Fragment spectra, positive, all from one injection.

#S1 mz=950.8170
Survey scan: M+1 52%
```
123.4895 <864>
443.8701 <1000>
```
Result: Tentative composition C61H108NO6+. This scan alone may not settle the call. Much of the strong signal is not assigned to this ion. Elutes at 23.1 min.

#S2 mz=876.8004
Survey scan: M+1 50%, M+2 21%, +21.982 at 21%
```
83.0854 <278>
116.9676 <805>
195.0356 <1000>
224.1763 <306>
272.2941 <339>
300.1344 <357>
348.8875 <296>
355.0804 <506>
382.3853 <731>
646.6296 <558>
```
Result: Tentative composition C55H106NO6+. Much of the strong signal is not assigned to this ion. Elutes at 23.6 min.

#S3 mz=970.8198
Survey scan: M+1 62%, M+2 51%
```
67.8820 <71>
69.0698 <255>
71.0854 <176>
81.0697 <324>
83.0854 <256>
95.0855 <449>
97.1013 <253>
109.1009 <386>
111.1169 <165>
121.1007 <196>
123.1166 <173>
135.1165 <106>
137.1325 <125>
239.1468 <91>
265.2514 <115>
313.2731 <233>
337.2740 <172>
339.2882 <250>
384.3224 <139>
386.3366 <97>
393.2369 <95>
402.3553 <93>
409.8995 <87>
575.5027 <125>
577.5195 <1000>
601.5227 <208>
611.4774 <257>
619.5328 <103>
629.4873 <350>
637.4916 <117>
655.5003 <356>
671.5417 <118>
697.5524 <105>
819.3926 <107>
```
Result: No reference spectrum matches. Formula: undetermined. Small ions: 137.1325 C10H17+, 135.1165 C10H15+, 123.1166 C9H15+, 121.1007 C9H13+, 111.1169 C8H15+, 109.1009 C8H13+, 97.1013 C7H13+, 95.0855 C7H11+, 83.0854 C6H11+, 81.0697 C6H9+, 71.0854 C5H11+, 69.0698 C5H9+. Elutes at 23.6 min.

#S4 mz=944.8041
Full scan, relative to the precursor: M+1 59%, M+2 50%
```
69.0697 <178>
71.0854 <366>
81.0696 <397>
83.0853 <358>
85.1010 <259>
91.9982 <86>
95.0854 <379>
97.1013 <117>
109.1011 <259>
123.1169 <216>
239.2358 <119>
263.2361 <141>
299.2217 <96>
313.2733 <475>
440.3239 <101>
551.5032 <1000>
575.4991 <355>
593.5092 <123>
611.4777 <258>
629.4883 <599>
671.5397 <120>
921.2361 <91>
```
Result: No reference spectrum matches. Formula: undetermined. Small ions: 123.1169 C9H15+, 109.1011 C8H13+, 97.1013 C7H13+, 95.0854 C7H11+, 85.1010 C6H13+, 83.0853 C6H11+, 81.0696 C6H9+, 71.0854 C5H11+, 69.0697 C5H9+. Elutes at 23.7 min.

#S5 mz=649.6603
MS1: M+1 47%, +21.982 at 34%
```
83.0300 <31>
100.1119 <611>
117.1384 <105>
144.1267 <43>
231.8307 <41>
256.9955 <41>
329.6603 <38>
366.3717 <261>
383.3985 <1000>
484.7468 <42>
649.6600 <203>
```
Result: [M+H]+ of C42H84N2O2; a weak lead is N-[6-(octadecanoylamino)hexyl]octadecanamide, CCCCCCCCCCCCCCCCCC(=O)NCCCCCCNC(=O)CCCCCCCCCCCCCCCCC or something close to it. Class: Fatty Acyls. Elutes at 24.0 min.
Peaks: 100.1119: C6H14N+ | 117.1384: C6H17N2+ | 366.3717: C24H48NO+ | 383.3985: C24H51N2O+ | 649.6600: C42H85N2O2+ precursor
Structure candidates for C42H84N2O2 [M+H]+, most likely first: N-[6-(octadecanoylamino)hexyl]octadecanamide, CCCCCCCCCCCCCCCCCC(=O)NCCCCCCNC(=O)CCCCCCCCCCCCCCCCC (37%) | not listed (63%)

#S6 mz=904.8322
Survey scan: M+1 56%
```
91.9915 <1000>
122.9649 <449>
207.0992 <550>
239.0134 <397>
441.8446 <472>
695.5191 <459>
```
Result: Tentative composition C57H110NO6+. Much of the strong signal is not assigned to this ion. Elutes at 24.2 min.

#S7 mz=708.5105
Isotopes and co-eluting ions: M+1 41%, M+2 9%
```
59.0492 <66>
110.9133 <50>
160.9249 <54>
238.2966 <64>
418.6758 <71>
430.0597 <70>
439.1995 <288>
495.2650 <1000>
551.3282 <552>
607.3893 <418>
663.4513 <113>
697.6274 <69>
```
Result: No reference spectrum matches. Formula: undetermined. Neutral losses: C2H7N to 663.4513. Small ions: 59.0492 C3H7O+. Elutes at 24.2 min.

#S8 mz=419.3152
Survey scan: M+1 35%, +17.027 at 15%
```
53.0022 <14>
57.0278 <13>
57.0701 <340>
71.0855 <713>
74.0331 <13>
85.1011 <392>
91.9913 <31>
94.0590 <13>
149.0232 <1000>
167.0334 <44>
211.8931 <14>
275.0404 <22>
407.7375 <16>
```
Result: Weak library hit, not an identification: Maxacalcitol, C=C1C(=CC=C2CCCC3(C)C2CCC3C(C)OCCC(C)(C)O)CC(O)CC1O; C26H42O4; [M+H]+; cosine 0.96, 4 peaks. Tentative formulas, best first: C26H43O4+, score 0.84. Under C26H43O4+: main product ions: 167.0334 C8H7O4+, 149.0232 C8H5O3+, 85.1011 C6H13+, 71.0855 C5H11+, 57.0701 C4H9+. Elutes at 24.2 min.

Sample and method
Organism or sample type: Homo sapiens
Acquired on: Thermo Q Exactive Orbitrap
Material: lung cancer cells
Treatment: 13C3 serine tracer
Method: reversed phase C30, positive mode
Genotype: wild type
Time: 24 hours
Strain: A549
Title: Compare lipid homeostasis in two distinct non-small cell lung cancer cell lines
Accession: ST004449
